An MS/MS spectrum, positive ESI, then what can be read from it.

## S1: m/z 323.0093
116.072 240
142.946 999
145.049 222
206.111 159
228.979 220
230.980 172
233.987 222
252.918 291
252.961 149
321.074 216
Reads as inorganic or metal-containing ion. (p = 0.65). Elutes at 0.3 min.

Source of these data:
Sample origin: Actinomyces naeslundii
MS platform: maXis
Study design: Oral bacterial isolate Actinomyces naeslundii was grown anaerobically in SHI medium and sampled at several time points to profile secreted peptidic small molecules by LC-MS/MS. The design compares extracts at different growth times, with two replicates each.
Preparation in this study: Biofilm cultures extracted with ethyl acetate, then acetonitrile/methanol; UHPLC Kinetex C18 column, Bruker maXis qTOF, ESI positive mode, m/z 100-2000, data-dependent MS/MS.
Material: bacterial culture extract
Medium: SHI medium
Time: 24 h
Data set: Actinomyces naeslundi oral isolate
Accession: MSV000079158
